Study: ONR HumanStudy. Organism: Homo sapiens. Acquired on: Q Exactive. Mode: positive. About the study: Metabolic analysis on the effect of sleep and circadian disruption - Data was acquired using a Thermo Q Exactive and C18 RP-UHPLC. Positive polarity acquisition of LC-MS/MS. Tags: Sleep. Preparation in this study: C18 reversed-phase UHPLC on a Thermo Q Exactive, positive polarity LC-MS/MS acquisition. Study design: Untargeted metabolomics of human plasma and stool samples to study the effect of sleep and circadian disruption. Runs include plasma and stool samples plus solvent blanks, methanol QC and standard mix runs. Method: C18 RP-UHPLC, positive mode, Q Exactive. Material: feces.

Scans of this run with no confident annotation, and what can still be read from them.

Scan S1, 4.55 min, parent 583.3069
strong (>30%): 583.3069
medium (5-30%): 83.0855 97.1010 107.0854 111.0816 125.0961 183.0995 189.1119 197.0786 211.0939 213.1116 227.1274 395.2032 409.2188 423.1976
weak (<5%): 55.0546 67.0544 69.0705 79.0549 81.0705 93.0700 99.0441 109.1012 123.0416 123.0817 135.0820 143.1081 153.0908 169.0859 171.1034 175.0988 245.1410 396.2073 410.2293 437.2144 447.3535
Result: Tentative composition C28H48NaO11+.
Assigned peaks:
  55.0546: C4H7+
  67.0544: C5H7+
  69.0705: C5H9+
  79.0549: C6H7+
  81.0705: C6H9+
  83.0855: C6H11+
  93.0700: C7H9+
  97.1010: C7H13+
  99.0441: C5H7O2+
  107.0854: C8H11+
  109.1012: C8H13+
  111.0816: C7H11O+
  123.0416: C5H8NaO2+
  153.0908: C9H13O2+
  169.0859: C9H13O3+
  183.0995: C8H16NaO3+
  189.1119: C9H17O4+
  197.0786: C8H14NaO4+
  211.0939: C9H16NaO4+
  213.1116: C11H17O4+
  227.1274: C12H19O4+
  395.2032: C19H32NaO7+ (C9H16O4 lost)
  423.1976: C20H32NaO8+ (C8H16O3 lost)
  437.2144: C21H34NaO8+ (C7H14O3 lost)
  583.3069: C28H48NaO11+ precursor

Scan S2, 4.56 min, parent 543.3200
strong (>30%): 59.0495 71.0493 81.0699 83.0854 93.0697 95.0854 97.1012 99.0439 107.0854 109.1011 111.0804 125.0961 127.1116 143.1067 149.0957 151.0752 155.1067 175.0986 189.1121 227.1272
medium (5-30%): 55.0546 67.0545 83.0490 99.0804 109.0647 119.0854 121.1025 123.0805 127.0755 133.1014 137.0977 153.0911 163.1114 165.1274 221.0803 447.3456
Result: Tentative composition C28H47O10+. A better scan would help confirm this.
Assigned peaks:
  55.0546: C4H7+
  59.0495: C3H7O+
  67.0545: C5H7+
  71.0493: C4H7O+
  81.0699: C6H9+
  83.0490: C5H7O+
  83.0854: C6H11+
  93.0697: C7H9+
  95.0854: C7H11+
  97.1012: C7H13+
  99.0439: C5H7O2+
  99.0804: C6H11O+
  107.0854: C8H11+
  109.0647: C7H9O+
  109.1011: C8H13+
  111.0804: C7H11O+
  119.0854: C9H11+
  127.0755: C7H11O2+
  127.1116: C8H15O+
  133.1014: C10H13+
  143.1067: C8H15O2+
  149.0957: C10H13O+
  151.0752: C9H11O2+
  153.0911: C9H13O2+
  155.1067: C9H15O2+
  163.1114: C11H15O+
  165.1274: C11H17O+
  189.1121: C9H17O4+
  221.0803: C12H13O4+
  227.1272: C12H19O4+

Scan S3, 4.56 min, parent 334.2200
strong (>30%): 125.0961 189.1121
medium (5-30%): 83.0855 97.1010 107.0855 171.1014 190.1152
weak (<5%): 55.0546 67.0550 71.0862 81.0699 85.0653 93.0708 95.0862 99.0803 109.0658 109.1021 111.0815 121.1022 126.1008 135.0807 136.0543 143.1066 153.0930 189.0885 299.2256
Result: [M+NH4]+ of C16H28O6; a weak lead is 9-(hexanoyloxymethoxy)-9-oxononanoic acid, CCCCCC(=O)OCOC(=O)CCCCCCCC(=O)O or something close to it.
Possible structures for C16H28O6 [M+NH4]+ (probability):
  29% 9-(hexanoyloxymethoxy)-9-oxononanoic acid, CCCCCC(=O)OCOC(=O)CCCCCCCC(=O)O
  71% none of these
Assigned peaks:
  55.0546: C4H7+
  81.0699: C6H9+
  83.0855: C6H11+
  97.1010: C7H13+
  107.0855: C8H11+
  143.1066: C8H15O2+ (C8H17NO4 lost)
  171.1014: C9H15O3+ (C7H17NO3 lost)
  189.1121: C9H17O4+ (C7H15NO2 lost)

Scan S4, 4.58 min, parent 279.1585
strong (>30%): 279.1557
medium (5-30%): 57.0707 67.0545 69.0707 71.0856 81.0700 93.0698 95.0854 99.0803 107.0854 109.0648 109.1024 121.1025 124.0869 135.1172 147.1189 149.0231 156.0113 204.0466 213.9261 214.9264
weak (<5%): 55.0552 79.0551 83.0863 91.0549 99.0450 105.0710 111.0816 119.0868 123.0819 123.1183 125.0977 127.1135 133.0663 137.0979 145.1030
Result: Low-mass fragments fit 135.1172 C10H15+, 111.0816 C7H11O+, 107.0854 C8H11+, 105.0710 C8H9+, 99.0450 C5H7O2+, 95.0854 C7H11+, 93.0698 C7H9+, 91.0549 C7H7+, 83.0863 C6H11+, 81.0700 C6H9+, 79.0551 C6H7+, 71.0856 C5H11+, 69.0707 C5H9+, 67.0545 C5H7+, 57.0707 C4H9+, 55.0552 C4H7+. Possible markers: 91.0549 (benzyl or tropylium). Candidate ion formulas, none certain: C16H23O4+ (score 0.26, explains 62%).

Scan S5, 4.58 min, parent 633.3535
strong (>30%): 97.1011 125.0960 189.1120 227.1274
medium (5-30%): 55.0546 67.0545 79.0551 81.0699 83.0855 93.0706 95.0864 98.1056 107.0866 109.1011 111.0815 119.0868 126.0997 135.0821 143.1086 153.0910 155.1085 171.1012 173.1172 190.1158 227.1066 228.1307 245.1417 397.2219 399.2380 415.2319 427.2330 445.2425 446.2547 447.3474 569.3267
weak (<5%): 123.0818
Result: Low-mass fragments fit 111.0815 C7H11O+, 109.1011 C8H13+, 107.0866 C8H11+, 97.1011 C7H13+, 95.0864 C7H11+, 93.0706 C7H9+, 83.0855 C6H11+, 81.0699 C6H9+, 79.0551 C6H7+, 67.0545 C5H7+, 55.0546 C4H7+.

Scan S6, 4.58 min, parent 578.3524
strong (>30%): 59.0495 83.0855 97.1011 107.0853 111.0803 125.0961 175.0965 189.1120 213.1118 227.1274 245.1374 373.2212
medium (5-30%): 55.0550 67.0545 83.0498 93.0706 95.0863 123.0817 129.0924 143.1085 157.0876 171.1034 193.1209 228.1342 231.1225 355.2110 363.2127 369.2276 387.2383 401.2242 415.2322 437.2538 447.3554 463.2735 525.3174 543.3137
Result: Tentative composition C28H52NO11+.
Assigned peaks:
  55.0550: C4H7+
  59.0495: C3H7O+
  67.0545: C5H7+
  83.0498: C5H7O+
  83.0855: C6H11+
  93.0706: C7H9+
  95.0863: C7H11+
  97.1011: C7H13+
  107.0853: C8H11+
  111.0803: C7H11O+
  157.0876: C11H11N+•
  171.1034: C12H13N+•
  175.0965: C8H15O4+
  189.1120: C9H17O4+
  193.1209: C12H17O2+
  213.1118: C11H17O4+
  227.1274: C12H19O4+
  231.1225: C11H19O5+
  245.1374: C12H21O5+
  355.2110: C19H31O6+
  369.2276: C20H33O6+
  373.2212: C19H33O7+
  387.2383: C20H35O7+ (C8H17NO4 lost)
  415.2322: C21H35O8+ (C7H17NO3 lost)
  543.3137: C28H47O10+ (H2O + NH3 lost)

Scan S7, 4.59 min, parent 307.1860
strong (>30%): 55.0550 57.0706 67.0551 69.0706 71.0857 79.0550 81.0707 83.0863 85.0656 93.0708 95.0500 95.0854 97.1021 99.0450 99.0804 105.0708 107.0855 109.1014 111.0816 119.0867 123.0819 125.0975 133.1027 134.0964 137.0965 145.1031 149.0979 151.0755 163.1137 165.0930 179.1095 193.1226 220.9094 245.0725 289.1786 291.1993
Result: Low-mass fragments fit 134.0964 C9H12N+, 119.0867 C9H11+, 111.0816 C7H11O+, 109.1014 C8H13+, 107.0855 C8H11+, 105.0708 C8H9+, 99.0450 C5H7O2+, 97.1021 C7H13+, 95.0854 C7H11+, 95.0500 C6H7O+, 93.0708 C7H9+, 85.0656 C5H9O+, 83.0863 C6H11+, 81.0707 C6H9+, 79.0550 C6H7+, 71.0857 C5H11+, 69.0706 C5H9+, 67.0551 C5H7+, 57.0706 C4H9+, 55.0550 C4H7+.

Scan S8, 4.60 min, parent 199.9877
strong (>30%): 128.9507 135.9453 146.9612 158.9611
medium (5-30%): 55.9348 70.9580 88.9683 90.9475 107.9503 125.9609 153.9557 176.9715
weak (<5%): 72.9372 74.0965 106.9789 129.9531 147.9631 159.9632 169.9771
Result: Reads as inorganic or metal-containing ion.

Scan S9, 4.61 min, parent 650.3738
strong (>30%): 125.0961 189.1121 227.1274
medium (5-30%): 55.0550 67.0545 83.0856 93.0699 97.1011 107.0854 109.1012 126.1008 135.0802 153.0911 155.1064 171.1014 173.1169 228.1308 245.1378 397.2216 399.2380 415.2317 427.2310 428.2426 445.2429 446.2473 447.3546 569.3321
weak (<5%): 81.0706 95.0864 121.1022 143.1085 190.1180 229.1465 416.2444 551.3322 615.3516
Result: Tentative composition C31H56NO13+.
Assigned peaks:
  55.0550: C4H7+
  67.0545: C5H7+
  81.0706: C6H9+
  83.0856: C6H11+
  93.0699: C7H9+
  95.0864: C7H11+
  97.1011: C7H13+
  107.0854: C8H11+
  109.1012: C8H13+
  153.0911: C9H13O2+
  155.1064: C9H15O2+
  171.1014: C9H15O3+
  173.1169: C9H17O3+
  189.1121: C9H17O4+
  227.1274: C12H19O4+
  245.1378: C12H21O5+
  397.2216: C21H33O7+
  399.2380: C21H35O7+
  415.2317: C21H35O8+
  427.2310: C22H35O8+
  445.2429: C22H37O9+
  569.3321: C30H49O10+ (CH7NO3 lost)

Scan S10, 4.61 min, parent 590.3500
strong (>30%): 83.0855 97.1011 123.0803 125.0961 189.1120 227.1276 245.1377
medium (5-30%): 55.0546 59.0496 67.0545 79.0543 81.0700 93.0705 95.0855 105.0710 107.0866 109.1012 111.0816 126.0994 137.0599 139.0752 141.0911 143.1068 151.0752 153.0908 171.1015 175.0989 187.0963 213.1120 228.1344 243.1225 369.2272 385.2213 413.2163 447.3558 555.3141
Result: Tentative composition C29H52NO11+.
Assigned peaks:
  55.0546: C4H7+
  59.0496: C3H7O+
  67.0545: C5H7+
  79.0543: C6H7+
  81.0700: C6H9+
  83.0855: C6H11+
  93.0705: C7H9+
  95.0855: C7H11+
  97.1011: C7H13+
  105.0710: C8H9+
  107.0866: C8H11+
  109.1012: C8H13+
  111.0816: C7H11O+
  137.0599: C8H9O2+
  139.0752: C8H11O2+
  141.0911: C8H13O2+
  143.1068: C8H15O2+
  151.0752: C9H11O2+
  153.0908: C9H13O2+
  171.1015: C9H15O3+
  187.0963: C9H15O4+
  189.1120: C9H17O4+
  213.1120: C11H17O4+
  227.1276: C12H19O4+
  243.1225: C12H19O5+
  245.1377: C12H21O5+
  369.2272: C20H33O6+
  385.2213: C20H33O7+
  413.2163: C21H33O8+ (C8H19NO3 lost)
  555.3141: C29H47O10+ (H2O + NH3 lost)

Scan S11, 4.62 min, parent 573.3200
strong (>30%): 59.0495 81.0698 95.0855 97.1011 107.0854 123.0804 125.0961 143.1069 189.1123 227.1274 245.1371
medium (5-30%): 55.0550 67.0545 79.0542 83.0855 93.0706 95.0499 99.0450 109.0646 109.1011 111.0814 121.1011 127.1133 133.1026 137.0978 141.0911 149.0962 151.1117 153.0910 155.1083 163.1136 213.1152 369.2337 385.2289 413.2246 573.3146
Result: Low-mass fragments fit 121.1011 C9H13+, 111.0814 C7H11O+, 109.1011 C8H13+, 107.0854 C8H11+, 99.0450 C5H7O2+, 97.1011 C7H13+, 95.0855 C7H11+, 95.0499 C6H7O+, 93.0706 C7H9+, 83.0855 C6H11+, 81.0698 C6H9+, 79.0542 C6H7+, 67.0545 C5H7+, 59.0495 C3H7O+, 55.0550 C4H7+. Candidate ion formulas, none certain: C36H45O6+ (score 0.24, explains 93%).

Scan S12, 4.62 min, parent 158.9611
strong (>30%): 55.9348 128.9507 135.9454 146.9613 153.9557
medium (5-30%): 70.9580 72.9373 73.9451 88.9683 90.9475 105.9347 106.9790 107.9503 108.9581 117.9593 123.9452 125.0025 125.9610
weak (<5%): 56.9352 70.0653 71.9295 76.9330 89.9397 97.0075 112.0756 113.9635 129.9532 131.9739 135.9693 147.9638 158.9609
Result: Reads as inorganic or metal-containing ion.

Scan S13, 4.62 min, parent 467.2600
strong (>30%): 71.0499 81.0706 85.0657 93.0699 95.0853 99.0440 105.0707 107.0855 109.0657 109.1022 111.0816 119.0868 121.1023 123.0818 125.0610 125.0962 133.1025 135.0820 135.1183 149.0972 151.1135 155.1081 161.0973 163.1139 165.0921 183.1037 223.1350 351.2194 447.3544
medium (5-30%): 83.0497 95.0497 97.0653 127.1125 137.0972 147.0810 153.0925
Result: Tentative composition C23H40NaO8+. This ion alone may not settle the call.
Assigned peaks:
  71.0499: C4H7O+
  81.0706: C6H9+
  83.0497: C5H7O+
  85.0657: C5H9O+
  93.0699: C7H9+
  95.0497: C6H7O+
  95.0853: C7H11+
  97.0653: C6H9O+
  99.0440: C5H7O2+
  105.0707: C8H9+
  107.0855: C8H11+
  109.0657: C7H9O+
  109.1022: C8H13+
  127.1125: C8H15O+
  137.0972: C9H13O+
  147.0810: C10H11O+
  149.0972: C10H13O+
  165.0921: C10H13O2+

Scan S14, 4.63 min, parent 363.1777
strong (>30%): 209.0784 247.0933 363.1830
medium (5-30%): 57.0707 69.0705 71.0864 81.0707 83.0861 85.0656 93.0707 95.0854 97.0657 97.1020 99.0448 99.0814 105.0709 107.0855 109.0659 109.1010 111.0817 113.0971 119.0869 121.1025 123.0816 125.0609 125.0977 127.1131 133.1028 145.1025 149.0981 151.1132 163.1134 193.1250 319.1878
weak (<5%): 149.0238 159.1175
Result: Neutral losses: CO2 to 319.1878. Low-mass fragments fit 159.1175 C12H15+, 113.0971 C7H13O+, 109.1010 C8H13+, 109.0659 C7H9O+, 107.0855 C8H11+, 105.0709 C8H9+, 99.0814 C6H11O+, 99.0448 C5H7O2+, 97.1020 C7H13+, 97.0657 C6H9O+, 95.0854 C7H11+, 93.0707 C7H9+, 85.0656 C5H9O+, 83.0861 C6H11+, 81.0707 C6H9+, 71.0864 C5H11+, 69.0705 C5H9+, 57.0707 C4H9+.

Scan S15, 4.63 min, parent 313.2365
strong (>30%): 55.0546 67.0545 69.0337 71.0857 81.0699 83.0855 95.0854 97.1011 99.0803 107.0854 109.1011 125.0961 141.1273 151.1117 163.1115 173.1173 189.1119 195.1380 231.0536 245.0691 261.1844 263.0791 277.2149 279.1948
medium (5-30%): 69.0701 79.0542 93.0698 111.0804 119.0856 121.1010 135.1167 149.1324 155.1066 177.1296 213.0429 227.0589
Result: Likely formula C18H32O4 ([M+H]+, ion C18H33O4+).
Assigned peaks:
  55.0546: C4H7+
  67.0545: C5H7+
  69.0337: C4H5O+
  69.0701: C5H9+
  71.0857: C5H11+
  79.0542: C6H7+
  81.0699: C6H9+
  83.0855: C6H11+
  93.0698: C7H9+
  95.0854: C7H11+
  97.1011: C7H13+
  99.0803: C6H11O+
  107.0854: C8H11+
  109.1011: C8H13+
  111.0804: C7H11O+
  119.0856: C9H11+ (C9H22O4 lost)
  121.1010: C9H13+ (C9H20O4 lost)
  135.1167: C10H15+ (C8H18O4 lost)
  141.1273: C9H17O+ (C9H16O3 lost)
  149.1324: C11H17+ (C7H16O4 lost)
  151.1117: C10H15O+ (C8H18O3 lost)
  155.1066: C9H15O2+ (C9H18O2 lost)
  163.1115: C11H15O+ (C7H18O3 lost)
  173.1173: C9H17O3+ (C9H16O lost)
  189.1119: C9H17O4+ (C9H16 lost)
  195.1380: C12H19O2+ (C6H14O2 lost)
  261.1844: C17H25O2+ (CH8O2 lost)
  277.2149: C18H29O2+ (2 H2O lost)
  279.1948: C17H27O3+ (CH6O lost)

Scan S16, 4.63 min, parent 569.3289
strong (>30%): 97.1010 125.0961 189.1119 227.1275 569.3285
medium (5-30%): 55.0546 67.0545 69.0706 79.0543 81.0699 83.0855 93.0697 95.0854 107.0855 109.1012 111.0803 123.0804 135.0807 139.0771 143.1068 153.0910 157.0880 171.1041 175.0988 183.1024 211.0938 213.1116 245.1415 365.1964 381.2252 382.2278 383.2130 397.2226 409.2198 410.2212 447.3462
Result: Tentative composition C28H50NaO10+.
Assigned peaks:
  55.0546: C4H7+
  67.0545: C5H7+
  69.0706: C5H9+
  79.0543: C6H7+
  81.0699: C6H9+
  83.0855: C6H11+
  93.0697: C7H9+
  95.0854: C7H11+
  97.1010: C7H13+
  107.0855: C8H11+
  109.1012: C8H13+
  111.0803: C7H11O+
  143.1068: C8H15O2+
  153.0910: C9H13O2+
  183.1024: C10H15O3+
  189.1119: C9H17O4+
  211.0938: C9H16NaO4+
  213.1116: C11H17O4+
  227.1275: C12H19O4+
  397.2226: C21H33O7+ (C7H17NaO3 lost)
  409.2198: C20H34NaO7+ (C8H16O3 lost)
  447.3462: C26H48NaO4+ (C2H2O6 lost)
  569.3285: C28H50NaO10+ precursor
